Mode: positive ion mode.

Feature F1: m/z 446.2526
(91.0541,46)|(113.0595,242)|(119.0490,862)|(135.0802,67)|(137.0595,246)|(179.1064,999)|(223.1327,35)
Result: Ion C25H36NO6+, likely [M+NH4]+ of C25H32O6; structure open. Likely class: Benzene and substituted derivatives. Eluted at 5.3 min.
Structure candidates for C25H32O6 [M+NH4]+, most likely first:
- C=C(C)C(=O)OCCOCCOc1ccc(C(C)(C)c2ccc(OCCO)cc2)cc1, p=0.14
- none of these, p=0.86
Peak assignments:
- 91.0541 C7H7+
- 113.0595 C6H9O2+
- 119.0490 C8H7O+
- 135.0802 C9H11O+
- 137.0595 C8H9O2+
- 179.1064 C11H15O2+

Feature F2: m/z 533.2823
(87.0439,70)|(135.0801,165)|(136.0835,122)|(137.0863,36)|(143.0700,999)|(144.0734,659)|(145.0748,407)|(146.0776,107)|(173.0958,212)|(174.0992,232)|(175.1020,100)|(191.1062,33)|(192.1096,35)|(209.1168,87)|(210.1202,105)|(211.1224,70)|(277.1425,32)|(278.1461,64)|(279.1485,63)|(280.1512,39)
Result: Fragments with one fitting formula: 143.0700 C7H11O3+, 87.0439 C4H7O2+. Eluted at 5.0 min.

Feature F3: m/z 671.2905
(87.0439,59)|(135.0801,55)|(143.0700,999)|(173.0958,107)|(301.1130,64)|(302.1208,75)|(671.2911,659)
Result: Ranked ion formulas (unconfirmed): C32H47O15+ 0.80. Top candidate: [M+H]+ of C32H46O15. Under C32H47O15+: assigned ions: 301.1130 C10H21O10+, 173.0958 C12H13O+, 143.0700 C7H11O3+, 135.0801 C9H11O+, 87.0439 C4H7O2+. Eluted at 5.0 min.

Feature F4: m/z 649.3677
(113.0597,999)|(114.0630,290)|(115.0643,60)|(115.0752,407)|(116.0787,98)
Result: Fragments with one fitting formula: 115.0752 C6H11O2+, 113.0597 C6H9O2+. Eluted at 5.9 min.

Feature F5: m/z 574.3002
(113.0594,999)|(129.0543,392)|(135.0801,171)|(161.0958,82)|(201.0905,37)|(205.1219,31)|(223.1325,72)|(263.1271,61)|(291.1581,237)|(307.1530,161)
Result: [M+NH4]+ of C31H40O9; a weak lead is C=C(C)C(=O)OCCOCCOc1ccc(C(C)(C)c2ccc(OCCOOCCOC(=O)C(=C)C)cc2)cc1 or something close to it. Likely class: Benzene and substituted derivatives. Eluted at 5.6 min.
Structure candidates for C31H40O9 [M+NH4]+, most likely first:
- C=C(C)C(=O)OCCOCCOc1ccc(C(C)(C)c2ccc(OCCOOCCOC(=O)C(=C)C)cc2)cc1, p=0.19
- C=C(C)C(=O)OCCOCCOc1ccc(C(C)(C)c2ccc(OCCOCCOC(=O)C(=C)CO)cc2)cc1 (in silico), p=0.03
- none of these, p=0.78
Peak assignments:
- 113.0594 C6H9O2+
- 129.0543 C6H9O3+
- 135.0801 C9H11O+
- 161.0958 C11H13O+
- 223.1325 C13H19O3+
- 263.1271 C15H19O4+
- 291.1581 C17H23O4+
- 307.1530 C17H23O5+

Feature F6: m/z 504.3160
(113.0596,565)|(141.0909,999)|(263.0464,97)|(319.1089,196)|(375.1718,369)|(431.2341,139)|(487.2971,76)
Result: Ion formula probably C25H46NO9+. Eluted at 6.0 min.
Peak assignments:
- 113.0596 C6H9O2+
- 141.0909 C8H13O2+

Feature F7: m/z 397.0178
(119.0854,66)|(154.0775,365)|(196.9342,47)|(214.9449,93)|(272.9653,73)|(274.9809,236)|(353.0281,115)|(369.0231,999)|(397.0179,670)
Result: Ranked ion formulas (unconfirmed): C19H14BrN2O3+ 0.30. Precursor loses CO to 369.0231, CO2 to 353.0281. Fragments with one fitting formula: 119.0854 C9H11+. Eluted at 5.5 min.

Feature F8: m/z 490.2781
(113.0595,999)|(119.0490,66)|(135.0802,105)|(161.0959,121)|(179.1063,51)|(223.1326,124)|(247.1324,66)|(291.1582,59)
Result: Ion C27H40NO7+, likely [M+NH4]+ of C27H36O7; structure open. Likely class: Benzene and substituted derivatives. Eluted at 5.1 min.
Peak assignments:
- 113.0595 C6H9O2+
- 119.0490 C8H7O+
- 135.0802 C9H11O+
- 161.0959 C11H13O+
- 179.1063 C11H15O2+
- 223.1326 C13H19O3+
- 247.1324 C15H19O3+
- 291.1582 C17H23O4+

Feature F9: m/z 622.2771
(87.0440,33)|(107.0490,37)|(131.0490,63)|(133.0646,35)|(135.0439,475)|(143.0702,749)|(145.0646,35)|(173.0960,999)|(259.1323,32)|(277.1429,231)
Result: Ranked ion formulas (unconfirmed): C38H40NO7+ 0.09. Fragments with one fitting formula: 143.0702 C7H11O3+. Eluted at 5.6 min.

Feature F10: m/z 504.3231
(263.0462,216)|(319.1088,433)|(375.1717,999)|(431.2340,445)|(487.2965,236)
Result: Tentatively CC(C)(C)c1cc2c(c(C(C)(C)C)c1)OP(=O)(O)Oc1c(cc(C(C)(C)C)cc1C(C)(C)C)C2 (C29H43O4P, [M+NH4]+). Eluted at 6.0 min.
Structure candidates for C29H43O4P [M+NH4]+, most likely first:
- CC(C)(C)c1cc2c(c(C(C)(C)C)c1)OP(=O)(O)Oc1c(cc(C(C)(C)C)cc1C(C)(C)C)C2, p=0.63
- none of these, p=0.37
Peak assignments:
- 263.0462 C13H12O4P+
- 319.1088 C17H20O4P+
- 375.1717 C21H28O4P+
- 431.2340 C25H36O4P+
- 487.2965 C29H44O4P+

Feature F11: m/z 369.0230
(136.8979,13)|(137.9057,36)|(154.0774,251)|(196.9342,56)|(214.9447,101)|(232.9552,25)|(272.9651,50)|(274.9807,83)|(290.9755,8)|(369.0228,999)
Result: Likely inorganic or metal-containing ion. Eluted at 5.5 min.

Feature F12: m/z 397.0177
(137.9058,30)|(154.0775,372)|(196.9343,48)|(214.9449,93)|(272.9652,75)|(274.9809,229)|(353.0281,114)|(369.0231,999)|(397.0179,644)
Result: Ranked ion formulas (unconfirmed): C19H14BrN2O3+ 0.32. Precursor loses CO to 369.0231, CO2 to 353.0281. Eluted at 5.1 min.

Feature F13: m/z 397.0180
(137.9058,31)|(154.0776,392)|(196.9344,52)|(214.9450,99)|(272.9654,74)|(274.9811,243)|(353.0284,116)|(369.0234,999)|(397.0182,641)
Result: Ranked ion formulas (unconfirmed): C16H15BrFN2O4+ 0.09. Precursor loses CO to 369.0234, CO2 to 353.0284. Eluted at 5.7 min.

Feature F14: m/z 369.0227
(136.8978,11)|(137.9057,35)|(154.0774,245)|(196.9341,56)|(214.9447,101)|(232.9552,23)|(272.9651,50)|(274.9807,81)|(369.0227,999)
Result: Likely inorganic or metal-containing ion. Eluted at 5.3 min.

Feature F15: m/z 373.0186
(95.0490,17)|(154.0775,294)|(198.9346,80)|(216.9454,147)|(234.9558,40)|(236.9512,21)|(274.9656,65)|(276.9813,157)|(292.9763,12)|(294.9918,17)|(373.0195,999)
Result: Likely inorganic or metal-containing ion. Eluted at 5.2 min.

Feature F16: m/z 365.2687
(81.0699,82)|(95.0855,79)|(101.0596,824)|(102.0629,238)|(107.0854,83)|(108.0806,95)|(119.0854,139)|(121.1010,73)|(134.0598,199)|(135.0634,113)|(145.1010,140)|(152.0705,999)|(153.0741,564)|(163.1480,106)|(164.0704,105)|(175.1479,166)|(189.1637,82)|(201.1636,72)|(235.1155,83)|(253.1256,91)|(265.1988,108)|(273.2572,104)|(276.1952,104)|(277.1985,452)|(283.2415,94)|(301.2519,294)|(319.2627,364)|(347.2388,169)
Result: Ion formula C22H37O4+; adduct and structure open. A better scan would help confirm this. Eluted at 5.7 min.

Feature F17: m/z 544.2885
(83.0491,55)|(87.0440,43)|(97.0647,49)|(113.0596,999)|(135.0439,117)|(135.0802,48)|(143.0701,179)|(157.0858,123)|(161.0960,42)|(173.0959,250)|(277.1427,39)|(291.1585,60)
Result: Ion C30H42NO8+, likely [M+NH4]+ of C30H38O8; structure open. Likely class: Benzene and substituted derivatives. A better scan would help confirm this. Eluted at 5.4 min.
Structure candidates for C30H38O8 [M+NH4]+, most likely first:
- C=C(C)C(=O)OCC(O)COc1ccc(C(C)(C)c2ccc(OCC(COC(=O)C(=C)C)OC)cc2)cc1 (in silico), p=0.07
- C=C(C)C(=O)OCC(O)COc1ccc(C(C)(C)c2ccc(OCC(COC)OC(=O)C(=C)C)cc2)cc1 (in silico), p=0.04
- C=C(C)C(=O)OCC(O)COc1ccc(C(C)(C)c2ccc(OCC(O)COC(=O)C(=C)C)cc2C)cc1, p=0.04
- none of these, p=0.85
Peak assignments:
- 83.0491 C5H7O+
- 87.0440 C4H7O2+
- 97.0647 C6H9O+
- 113.0596 C6H9O2+
- 135.0439 C8H7O2+
- 135.0802 C9H11O+
- 143.0701 C7H11O3+
- 157.0858 C8H13O3+
- 161.0960 C11H13O+
- 173.0959 C12H13O+
- 291.1585 C17H23O4+

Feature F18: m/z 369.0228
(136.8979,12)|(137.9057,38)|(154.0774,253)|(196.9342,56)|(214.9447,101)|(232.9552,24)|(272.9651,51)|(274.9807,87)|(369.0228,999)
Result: Likely inorganic or metal-containing ion. Eluted at 5.1 min.

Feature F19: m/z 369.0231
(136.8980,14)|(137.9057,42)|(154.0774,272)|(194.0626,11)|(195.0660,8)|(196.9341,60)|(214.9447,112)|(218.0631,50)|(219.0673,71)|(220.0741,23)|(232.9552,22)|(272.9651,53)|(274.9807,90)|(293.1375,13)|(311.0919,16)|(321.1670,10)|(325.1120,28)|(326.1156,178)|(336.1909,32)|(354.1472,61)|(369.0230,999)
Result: Likely inorganic or metal-containing ion. Eluted at 5.6 min.

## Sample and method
Organism: Homo sapiens
MS platform: Q Exactive
Sample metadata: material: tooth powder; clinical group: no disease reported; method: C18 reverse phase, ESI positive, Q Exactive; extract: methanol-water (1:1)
Title: phase2 1000 teeth
Repository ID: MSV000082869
